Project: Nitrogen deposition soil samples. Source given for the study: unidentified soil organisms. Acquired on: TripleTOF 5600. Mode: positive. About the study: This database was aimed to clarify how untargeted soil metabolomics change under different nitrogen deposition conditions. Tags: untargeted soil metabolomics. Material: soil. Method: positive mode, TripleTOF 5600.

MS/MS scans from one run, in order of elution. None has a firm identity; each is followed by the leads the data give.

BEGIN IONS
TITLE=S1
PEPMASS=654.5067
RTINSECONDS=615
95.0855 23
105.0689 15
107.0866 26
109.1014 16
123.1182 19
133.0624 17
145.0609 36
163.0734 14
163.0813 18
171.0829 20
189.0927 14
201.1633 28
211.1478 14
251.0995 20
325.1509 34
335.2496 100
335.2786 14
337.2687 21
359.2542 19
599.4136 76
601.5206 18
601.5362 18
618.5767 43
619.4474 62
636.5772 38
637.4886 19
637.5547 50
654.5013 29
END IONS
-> Ion formula probably C41H68NO5+. A better scan would help confirm this. Much of the strong signal is not assigned to this ion.

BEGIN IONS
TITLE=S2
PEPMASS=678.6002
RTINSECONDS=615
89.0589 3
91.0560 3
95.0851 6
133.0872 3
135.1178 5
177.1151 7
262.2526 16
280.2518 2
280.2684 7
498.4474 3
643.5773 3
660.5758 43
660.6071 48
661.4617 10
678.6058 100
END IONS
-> Ion formula probably C42H80NO5+. A better scan would help confirm this.

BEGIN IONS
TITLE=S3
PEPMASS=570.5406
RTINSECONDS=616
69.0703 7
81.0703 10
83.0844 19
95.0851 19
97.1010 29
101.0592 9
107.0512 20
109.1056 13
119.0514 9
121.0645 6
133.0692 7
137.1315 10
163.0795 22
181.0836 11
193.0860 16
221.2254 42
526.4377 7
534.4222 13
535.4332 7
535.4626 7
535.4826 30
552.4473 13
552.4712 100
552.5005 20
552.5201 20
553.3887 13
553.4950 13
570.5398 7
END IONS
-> By mass alone: 97.1010 C7H13+, 95.0851 C7H11+, 81.0703 C6H9+, 69.0703 C5H9+.

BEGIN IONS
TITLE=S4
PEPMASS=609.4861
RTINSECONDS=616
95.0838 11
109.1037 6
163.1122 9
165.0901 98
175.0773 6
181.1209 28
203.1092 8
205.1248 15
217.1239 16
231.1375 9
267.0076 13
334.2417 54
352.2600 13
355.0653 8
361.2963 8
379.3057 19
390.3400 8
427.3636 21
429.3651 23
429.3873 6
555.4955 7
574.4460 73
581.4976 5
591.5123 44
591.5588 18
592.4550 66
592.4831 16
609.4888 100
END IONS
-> Ion formula probably C40H65O4+. A better scan would help confirm this.

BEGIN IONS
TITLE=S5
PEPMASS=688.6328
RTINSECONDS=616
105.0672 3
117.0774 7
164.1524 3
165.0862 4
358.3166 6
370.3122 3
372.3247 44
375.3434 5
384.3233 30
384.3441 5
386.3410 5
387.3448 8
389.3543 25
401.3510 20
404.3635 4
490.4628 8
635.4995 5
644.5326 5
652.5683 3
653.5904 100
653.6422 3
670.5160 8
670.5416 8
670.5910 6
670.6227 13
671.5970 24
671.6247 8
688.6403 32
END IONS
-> Tentative formulas, best first: C43H82N3O3+, score 0.12. Mass differences fit H2O to 670.6227.

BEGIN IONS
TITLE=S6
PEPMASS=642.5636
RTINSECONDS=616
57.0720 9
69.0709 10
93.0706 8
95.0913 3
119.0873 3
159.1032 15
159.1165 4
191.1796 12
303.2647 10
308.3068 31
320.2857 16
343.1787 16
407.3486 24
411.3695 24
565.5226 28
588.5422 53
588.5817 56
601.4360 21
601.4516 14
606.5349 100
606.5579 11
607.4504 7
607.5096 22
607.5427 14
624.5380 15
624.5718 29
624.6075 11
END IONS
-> Ion formula probably C38H76NO6+. A better scan would help confirm this.

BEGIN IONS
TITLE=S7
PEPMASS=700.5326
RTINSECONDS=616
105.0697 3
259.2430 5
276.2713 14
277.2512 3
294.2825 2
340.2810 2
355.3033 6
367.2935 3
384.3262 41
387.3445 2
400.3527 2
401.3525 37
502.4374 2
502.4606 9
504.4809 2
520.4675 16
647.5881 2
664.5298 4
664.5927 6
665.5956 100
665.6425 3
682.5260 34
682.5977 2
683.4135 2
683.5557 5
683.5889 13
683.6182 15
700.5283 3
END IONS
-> Ion formula probably C39H74NO9+.

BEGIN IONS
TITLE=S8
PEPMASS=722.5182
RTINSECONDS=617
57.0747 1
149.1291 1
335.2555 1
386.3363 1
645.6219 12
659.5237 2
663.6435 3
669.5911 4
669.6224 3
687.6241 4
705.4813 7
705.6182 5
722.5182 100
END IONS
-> Ion formula probably C39H73NNaO9+. This ion alone may not settle the call.

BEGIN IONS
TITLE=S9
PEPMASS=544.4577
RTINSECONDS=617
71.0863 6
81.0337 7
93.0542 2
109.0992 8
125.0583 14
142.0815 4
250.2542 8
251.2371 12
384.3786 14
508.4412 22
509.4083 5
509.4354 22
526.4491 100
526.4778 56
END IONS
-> Ion formula probably C31H62NO6+.

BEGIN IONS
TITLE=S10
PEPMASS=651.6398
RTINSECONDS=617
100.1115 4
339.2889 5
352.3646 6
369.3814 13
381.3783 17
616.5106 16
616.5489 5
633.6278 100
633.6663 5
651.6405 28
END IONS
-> Tentative formulas, best first: C41H83N2O3+, score 0.90. The first would be C41H82N2O3 as [M+H]+. Assuming C41H83N2O3+: fragment formulas: 633.6278 C41H81N2O2+, 339.2889 C21H39O3+, 100.1115 C6H14N+. Mass differences fit H2O to 633.6278.

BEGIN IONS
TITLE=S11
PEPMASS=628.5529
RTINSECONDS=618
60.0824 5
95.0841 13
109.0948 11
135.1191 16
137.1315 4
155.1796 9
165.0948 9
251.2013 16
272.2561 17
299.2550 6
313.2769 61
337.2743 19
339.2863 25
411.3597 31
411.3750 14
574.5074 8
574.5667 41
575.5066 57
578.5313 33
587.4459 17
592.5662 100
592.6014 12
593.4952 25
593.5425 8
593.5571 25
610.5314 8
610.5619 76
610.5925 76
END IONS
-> Ion formula probably C37H74NO6+. Much of the strong signal is not assigned to this ion.

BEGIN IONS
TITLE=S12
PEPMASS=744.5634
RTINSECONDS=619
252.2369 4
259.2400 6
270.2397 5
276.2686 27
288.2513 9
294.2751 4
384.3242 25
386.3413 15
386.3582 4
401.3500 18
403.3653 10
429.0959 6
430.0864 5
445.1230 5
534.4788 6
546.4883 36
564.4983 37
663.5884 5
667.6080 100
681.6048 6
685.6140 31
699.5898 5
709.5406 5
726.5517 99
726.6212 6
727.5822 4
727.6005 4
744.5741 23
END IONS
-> Composition C41H78NO10+; not identified further. Estimated probability 0.91.
Peak assignments: 726.5517 = C41H76NO9+ | 564.4983 = C35H66NO4+ | 546.4883 = C35H64NO3+ | 386.3413 = C26H44NO+ | 276.2686 = C19H34N+

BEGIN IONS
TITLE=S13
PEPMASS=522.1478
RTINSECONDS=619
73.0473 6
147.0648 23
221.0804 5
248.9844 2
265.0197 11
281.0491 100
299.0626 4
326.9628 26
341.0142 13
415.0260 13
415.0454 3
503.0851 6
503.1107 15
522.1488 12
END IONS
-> Reads as siloxane background ion. Estimated probability 0.95.

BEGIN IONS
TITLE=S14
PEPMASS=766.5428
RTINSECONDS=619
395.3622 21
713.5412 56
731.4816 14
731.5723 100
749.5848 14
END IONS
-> Ion formula probably C41H77NNaO10+. This ion alone may not settle the call.

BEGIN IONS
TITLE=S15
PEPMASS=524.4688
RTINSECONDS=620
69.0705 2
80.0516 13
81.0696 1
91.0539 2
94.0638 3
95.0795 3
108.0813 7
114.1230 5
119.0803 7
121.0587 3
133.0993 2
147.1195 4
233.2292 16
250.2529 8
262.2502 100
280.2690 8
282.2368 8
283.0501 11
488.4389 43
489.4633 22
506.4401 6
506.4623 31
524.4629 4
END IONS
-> Composition C32H62NO4+; not identified further. A better scan would help confirm this. Much of the strong signal is not assigned to this ion.
